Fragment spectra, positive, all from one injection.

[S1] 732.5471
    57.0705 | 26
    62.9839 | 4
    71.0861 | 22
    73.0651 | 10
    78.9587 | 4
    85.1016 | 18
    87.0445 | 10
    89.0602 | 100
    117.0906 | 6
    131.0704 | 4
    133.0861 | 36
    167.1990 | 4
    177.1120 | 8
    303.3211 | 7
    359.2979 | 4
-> Tentatively CCCCCCCCCCCCOCCOCCOCCOCCOCCOCCOCCOCCOCCOCCOCCOCCO or a related isomer (C36H74O13, [M+NH4]+). Likely class: Organooxygen compounds. RT = 10.4 min.
Annotated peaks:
  177.1120 C8H17O4+
  133.0861 C6H13O3+
  131.0704 C6H11O3+
  117.0906 C6H13O2+
  89.0602 C4H9O2+
  87.0445 C4H7O2+
  85.1016 C6H13+
  73.0651 C4H9O+
  71.0861 C5H11+
  57.0705 C4H9+
Ranked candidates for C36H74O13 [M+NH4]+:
  CCCCCCCCCCCCOCCOCCOCCOCCOCCOCCOCCOCCOCCOCCOCCOCCO, p=0.55
  none of these, p=0.45

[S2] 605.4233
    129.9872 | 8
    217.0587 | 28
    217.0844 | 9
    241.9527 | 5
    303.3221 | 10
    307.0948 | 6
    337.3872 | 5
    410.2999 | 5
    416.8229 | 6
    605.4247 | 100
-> The ion is C30H62NaO10+. This ion alone may not settle the call. RT = 10.5 min

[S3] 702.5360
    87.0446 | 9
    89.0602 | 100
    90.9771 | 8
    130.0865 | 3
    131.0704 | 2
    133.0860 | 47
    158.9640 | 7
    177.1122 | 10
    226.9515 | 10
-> Tentatively CCCCCCCCCCCCCOCCOCCOCCOCCOCCOCCOCCOCCOCCOCCOCCO or a related isomer (C35H72O12, [M+NH4]+). Likely class: Organooxygen compounds. RT = 10.6 min.
Annotated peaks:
  177.1122 C8H17O4+
  133.0860 C6H13O3+
  89.0602 C4H9O2+
  87.0446 C4H7O2+
Ranked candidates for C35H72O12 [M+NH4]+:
  CCCCCCCCCCCCCOCCOCCOCCOCCOCCOCCOCCOCCOCCOCCOCCO, p=0.60
  none of these, p=0.40

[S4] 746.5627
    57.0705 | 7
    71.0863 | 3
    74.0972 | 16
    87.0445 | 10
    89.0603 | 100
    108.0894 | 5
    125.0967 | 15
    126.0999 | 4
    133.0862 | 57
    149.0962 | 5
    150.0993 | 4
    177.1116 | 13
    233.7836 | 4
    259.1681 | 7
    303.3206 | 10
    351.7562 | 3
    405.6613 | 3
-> Ion C37H80NO13+, likely [M+NH4]+ of C37H76O13; structure open. RT = 10.6 min.
Annotated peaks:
  177.1116 C8H17O4+
  149.0962 C10H13O+
  133.0862 C6H13O3+
  125.0967 C8H13O+
  89.0603 C4H9O2+
  87.0445 C4H7O2+
  57.0705 C4H9+
Ranked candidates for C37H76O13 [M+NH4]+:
  CCCCCCCCCCCCCOCCOCCOCCOCCOCCOCCOCCOCCOCCOCCOCCOCCO, p=0.46
  CC(C)CCCCCCCCCCOCCOCCOCCOCCOCCOCCOCCOCCOCCOCCOCCOCCO, p=0.04
  none of these, p=0.50

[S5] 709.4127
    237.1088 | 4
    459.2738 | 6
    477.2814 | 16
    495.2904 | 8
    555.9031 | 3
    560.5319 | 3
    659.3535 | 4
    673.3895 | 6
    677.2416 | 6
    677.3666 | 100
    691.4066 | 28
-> Ion formula probably C36H62NaO12+. This scan alone may not settle the call. RT = 10.6 min

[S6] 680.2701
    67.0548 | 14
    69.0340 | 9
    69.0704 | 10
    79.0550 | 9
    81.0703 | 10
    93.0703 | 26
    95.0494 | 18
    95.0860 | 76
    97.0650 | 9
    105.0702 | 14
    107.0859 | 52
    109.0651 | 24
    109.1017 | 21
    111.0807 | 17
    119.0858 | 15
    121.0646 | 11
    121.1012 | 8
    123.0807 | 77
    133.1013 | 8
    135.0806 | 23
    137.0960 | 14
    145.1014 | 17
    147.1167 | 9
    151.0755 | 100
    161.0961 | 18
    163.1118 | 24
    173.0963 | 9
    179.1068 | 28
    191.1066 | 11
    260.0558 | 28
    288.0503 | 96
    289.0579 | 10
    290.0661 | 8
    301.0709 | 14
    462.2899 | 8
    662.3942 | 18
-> Ion C36H42NO12+, likely [M+H]+ of C36H41NO12; structure open. RT = 10.6 min.
Annotated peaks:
  301.0709 C16H13O6+
  290.0661 C14H12NO6+
  289.0579 C14H11NO6+•
  288.0503 C14H10NO6+
  260.0558 C13H10NO5+
  191.1066 C12H15O2+
  179.1068 C11H15O2+
  173.0963 C12H13O+
  163.1118 C11H15O+
  161.0961 C11H13O+
  151.0755 C9H11O2+
  147.1167 C11H15+
  145.1014 C11H13+
  137.0960 C9H13O+
  135.0806 C9H11O+
  133.1013 C10H13+
  123.0807 C8H11O+
  121.1012 C9H13+
  121.0646 C8H9O+
  119.0858 C9H11+
  111.0807 C7H11O+
  109.1017 C8H13+
  109.0651 C7H9O+
  107.0859 C8H11+
  105.0702 C8H9+
  97.0650 C6H9O+
  95.0860 C7H11+
  95.0494 C6H7O+
  93.0703 C7H9+
  81.0703 C6H9+
  79.0550 C6H7+
  69.0704 C5H9+
  69.0340 C4H5O+
  67.0548 C5H7+

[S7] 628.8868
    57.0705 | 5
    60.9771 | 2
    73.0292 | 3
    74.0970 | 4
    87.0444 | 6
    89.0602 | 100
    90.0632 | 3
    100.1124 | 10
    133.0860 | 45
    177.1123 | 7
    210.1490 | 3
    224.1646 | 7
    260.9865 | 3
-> Small ions: 133.0860 C6H13O3+, 100.1124 C6H14N+, 89.0602 C4H9O2+, 87.0444 C4H7O2+. No formula scored well. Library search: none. RT = 10.8 min

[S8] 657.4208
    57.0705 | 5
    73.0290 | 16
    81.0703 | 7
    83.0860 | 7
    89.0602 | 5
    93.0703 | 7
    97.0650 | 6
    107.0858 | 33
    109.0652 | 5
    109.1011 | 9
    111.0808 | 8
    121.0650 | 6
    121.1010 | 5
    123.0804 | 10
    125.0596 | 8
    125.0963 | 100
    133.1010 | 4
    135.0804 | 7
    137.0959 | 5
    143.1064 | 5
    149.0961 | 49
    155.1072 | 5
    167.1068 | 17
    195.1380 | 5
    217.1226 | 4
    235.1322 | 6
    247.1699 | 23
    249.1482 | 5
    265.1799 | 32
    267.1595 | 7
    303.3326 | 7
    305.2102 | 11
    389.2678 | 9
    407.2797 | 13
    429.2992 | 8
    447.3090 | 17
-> Tentatively Monensin B, COC(C(C)C(=O)O)C(C)C1OC2(CCC(C)(C3CCC(C)(C4OC(C5OC(O)(CO)C(C)CC5C)CC4C)O3)O2)CC(O)C1C or a related isomer (C35H60O11, [M+H]+). RT = 11.0 min.
Annotated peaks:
  407.2797 C24H39O5+
  267.1595 C15H23O4+
  265.1799 C16H25O3+
  249.1482 C15H21O3+
  247.1699 C16H23O2+
  235.1322 C14H19O3+
  217.1226 C14H17O2+
  195.1380 C12H19O2+
  167.1068 C10H15O2+
  155.1072 C9H15O2+
  149.0961 C10H13O+
  143.1064 C8H15O2+
  137.0959 C9H13O+
  135.0804 C9H11O+
  133.1010 C10H13+
  125.0963 C8H13O+
  125.0596 C7H9O2+
  123.0804 C8H11O+
  121.1010 C9H13+
  121.0650 C8H9O+
  111.0808 C7H11O+
  109.1011 C8H13+
  109.0652 C7H9O+
  107.0858 C8H11+
  97.0650 C6H9O+
  93.0703 C7H9+
  89.0602 C4H9O2+
  83.0860 C6H11+
  81.0703 C6H9+
  73.0290 C3H5O2+
  57.0705 C4H9+
Ranked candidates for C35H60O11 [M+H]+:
  Monensin B, COC(C(C)C(=O)O)C(C)C1OC2(CCC(C)(C3CCC(C)(C4OC(C5OC(O)(CO)C(C)CC5C)CC4C)O3)O2)CC(O)C1C, p=0.28
  CCC1(C2OC(C3OC(O)(CO)C(C)CC3C)CC2C)CCC(C2(C)CCC3(CC(O)C(C)C(C(C)C(O)C(C)C(=O)O)O3)O2)O1, p=0.03
  none of these, p=0.69

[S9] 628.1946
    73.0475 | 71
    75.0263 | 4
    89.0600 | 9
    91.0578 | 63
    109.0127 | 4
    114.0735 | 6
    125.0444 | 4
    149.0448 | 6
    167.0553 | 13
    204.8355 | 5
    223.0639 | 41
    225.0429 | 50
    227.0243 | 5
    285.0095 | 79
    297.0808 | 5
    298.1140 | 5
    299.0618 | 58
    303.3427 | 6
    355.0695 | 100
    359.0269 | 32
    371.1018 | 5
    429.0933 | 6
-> Likely siloxane background ion. RT = 11.2 min

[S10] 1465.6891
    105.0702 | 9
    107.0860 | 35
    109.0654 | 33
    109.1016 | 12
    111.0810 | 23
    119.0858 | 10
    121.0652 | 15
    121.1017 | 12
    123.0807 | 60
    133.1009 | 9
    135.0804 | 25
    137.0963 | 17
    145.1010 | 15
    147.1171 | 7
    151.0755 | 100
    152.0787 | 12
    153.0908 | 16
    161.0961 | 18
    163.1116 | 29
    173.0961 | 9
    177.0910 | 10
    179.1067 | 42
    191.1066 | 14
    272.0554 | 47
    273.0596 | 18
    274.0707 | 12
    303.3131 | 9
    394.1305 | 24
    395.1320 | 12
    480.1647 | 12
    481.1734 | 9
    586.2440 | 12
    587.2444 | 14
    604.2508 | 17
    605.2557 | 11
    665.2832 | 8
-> Small ions: 163.1116 C11H15O+, 151.0755 C9H11O2+, 147.1171 C11H15+, 145.1010 C11H13+, 137.0963 C9H13O+, 135.0804 C9H11O+, 133.1009 C10H13+, 123.0807 C8H11O+, 121.1017 C9H13+, 121.0652 C8H9O+, 119.0858 C9H11+, 111.0810 C7H11O+, 109.1016 C8H13+, 109.0654 C7H9O+, 107.0860 C8H11+, 105.0702 C8H9+. No formula scored well. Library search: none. RT = 11.2 min

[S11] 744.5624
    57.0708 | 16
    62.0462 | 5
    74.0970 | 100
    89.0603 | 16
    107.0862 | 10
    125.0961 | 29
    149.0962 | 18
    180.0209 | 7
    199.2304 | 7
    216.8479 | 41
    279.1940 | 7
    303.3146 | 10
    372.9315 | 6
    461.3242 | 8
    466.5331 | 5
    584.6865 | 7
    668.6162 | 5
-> Small ions: 149.0962 C10H13O+, 125.0961 C8H13O+. No formula scored well. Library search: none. RT = 11.3 min

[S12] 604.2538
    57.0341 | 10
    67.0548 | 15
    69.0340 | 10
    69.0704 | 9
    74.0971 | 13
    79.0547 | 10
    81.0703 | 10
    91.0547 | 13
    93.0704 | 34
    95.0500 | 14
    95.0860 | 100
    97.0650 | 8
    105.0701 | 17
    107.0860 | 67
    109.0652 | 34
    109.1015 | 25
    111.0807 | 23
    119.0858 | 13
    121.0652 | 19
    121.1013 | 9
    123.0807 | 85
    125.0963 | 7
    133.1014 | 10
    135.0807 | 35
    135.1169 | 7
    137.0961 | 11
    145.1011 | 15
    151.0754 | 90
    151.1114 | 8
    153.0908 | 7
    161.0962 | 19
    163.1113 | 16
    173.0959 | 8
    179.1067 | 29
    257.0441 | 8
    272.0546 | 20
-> Ion formula probably C34H38NO9+. RT = 11.3 min.
Annotated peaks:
  257.0441 C14H9O5+
  179.1067 C11H15O2+
  173.0959 C12H13O+
  163.1113 C11H15O+
  161.0962 C11H13O+
  153.0908 C9H13O2+
  151.1114 C10H15O+
  151.0754 C9H11O2+
  145.1011 C11H13+
  137.0961 C9H13O+
  135.1169 C10H15+
  135.0807 C9H11O+
  133.1014 C10H13+
  125.0963 C8H13O+
  123.0807 C8H11O+
  121.1013 C9H13+
  121.0652 C8H9O+
  119.0858 C9H11+
  111.0807 C7H11O+
  109.1015 C8H13+
  109.0652 C7H9O+
  107.0860 C8H11+
  105.0701 C8H9+
  97.0650 C6H9O+
  95.0860 C7H11+
  95.0500 C6H7O+
  93.0704 C7H9+
  91.0547 C7H7+
  81.0703 C6H9+
  79.0547 C6H7+
  74.0971 C4H12N+
  69.0704 C5H9+
  69.0340 C4H5O+
  67.0548 C5H7+
  57.0341 C3H5O+
Ranked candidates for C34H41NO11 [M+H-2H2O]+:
  Demethyl-desacetyl-rifamycin S, CC1=CC=CC(C)C(O)C(C)C(O)C(C)C(O)C(C)C(O)C=COC2(C)Oc3c(C)c(O)c4c(c3C2=O)C(=O)C=C(NC1=O)C4=O, p=0.10
  none of these, p=0.90

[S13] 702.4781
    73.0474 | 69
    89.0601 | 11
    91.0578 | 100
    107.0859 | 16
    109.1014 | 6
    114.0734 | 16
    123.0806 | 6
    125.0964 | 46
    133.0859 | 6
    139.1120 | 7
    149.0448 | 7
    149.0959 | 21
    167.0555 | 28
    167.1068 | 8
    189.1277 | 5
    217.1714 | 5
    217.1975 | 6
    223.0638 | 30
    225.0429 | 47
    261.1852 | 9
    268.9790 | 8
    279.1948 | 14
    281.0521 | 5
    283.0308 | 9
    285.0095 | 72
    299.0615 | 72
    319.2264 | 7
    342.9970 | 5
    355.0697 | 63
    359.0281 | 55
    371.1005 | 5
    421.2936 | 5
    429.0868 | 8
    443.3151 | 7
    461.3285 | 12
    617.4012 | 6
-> Likely siloxane background ion. RT = 11.4 min

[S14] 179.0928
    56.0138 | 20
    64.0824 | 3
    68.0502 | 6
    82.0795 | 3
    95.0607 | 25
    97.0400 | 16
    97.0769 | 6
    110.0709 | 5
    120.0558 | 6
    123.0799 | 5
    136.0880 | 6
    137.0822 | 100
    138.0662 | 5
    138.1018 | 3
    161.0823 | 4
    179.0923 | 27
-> Ion C8H11N4O+, likely [M+H]+ of C8H10N4O; structure open. RT = 11.7 min.
Annotated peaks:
  179.0923 C8H11N4O+ precursor
  138.0662 C6H8N3O+
  137.0822 C6H9N4+
  136.0880 C7H10N3+
  120.0558 C6H6N3+
  110.0709 C5H8N3+
  97.0769 C5H9N2+
  97.0400 C4H5N2O+
  95.0607 C5H7N2+
  68.0502 C4H6N+
  56.0138 C2H2NO+

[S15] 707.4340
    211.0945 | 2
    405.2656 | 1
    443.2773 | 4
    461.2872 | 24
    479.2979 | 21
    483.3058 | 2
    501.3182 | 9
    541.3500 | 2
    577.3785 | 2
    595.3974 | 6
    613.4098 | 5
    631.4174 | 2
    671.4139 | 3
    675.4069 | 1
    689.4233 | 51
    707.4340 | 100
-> Ion C37H64NaO11+, likely [M+Na]+ of C37H64O11; structure open. RT = 11.8 min.
Annotated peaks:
  707.4340 C37H64NaO11+ precursor
  689.4233 C37H62NaO10+
  631.4174 C35H60NaO8+
  501.3182 C28H46NaO6+
  479.2979 C25H44NaO7+
  461.2872 C25H42NaO6+
  443.2773 C25H40NaO5+
Ranked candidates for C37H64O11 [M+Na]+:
  CCC(C(=O)O)C(OC)C(C)C1OC2(CCC(C)(C3CCC(CC)(C4OC(C5OC(O)(CO)C(C)CC5C)CC4C)O3)O2)CC(O)C1C, p=0.24
  CCC1(C2OC(C3OC(O)(CO)C(C)CC3C)CC2C)CCC(C2(C)CCC3(CC(O)C(C)C(C(C)C(CCCC(=O)O)OC)O3)O2)O1, p=0.06
  CCC1(C2OC(C3OC(O)(CO)C(C)CC3C)CC2C)CCC(C2(C)CCC3(CC(O)C(C)C(C(C)C(OC)C(C)C(=O)OC)O3)O2)O1, p=0.06
  CCC1(C2CCC(CC)(C3OC(C4OC(O)(CO)C(C)CC4C)CC3C)O2)CCC2(CC(O)C(C)C(C(C)C(OC)C(C)C(=O)O)O2)O1, p=0.05
  Kijimicin, CCC(O)C1(C)CC(C)C(O)(C2CC(C)C(C3(C)CCC(C4CCC5(O4)OC(C(C)C(OC)C(C)C(=O)O)C(C)C(OC)C5C)O3)O2)O1, p=0.04
  none of these, p=0.55

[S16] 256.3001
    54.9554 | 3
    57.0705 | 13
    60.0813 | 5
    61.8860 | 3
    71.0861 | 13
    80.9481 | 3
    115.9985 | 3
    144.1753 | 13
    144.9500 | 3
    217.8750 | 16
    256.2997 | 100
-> The ion is C17H38N+. RT = 11.8 min.
Annotated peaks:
  256.2997 C17H38N+ precursor
  144.1753 C9H22N+
  71.0861 C5H11+
  60.0813 C3H10N+
  57.0705 C4H9+

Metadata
MS platform: Q Exactive HF
Preparation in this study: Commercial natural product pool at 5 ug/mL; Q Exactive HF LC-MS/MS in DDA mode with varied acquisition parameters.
Sample: dose: 5 ug/mL; material: commercial natural products pool; method: DDA, AGC target 1E5
Title: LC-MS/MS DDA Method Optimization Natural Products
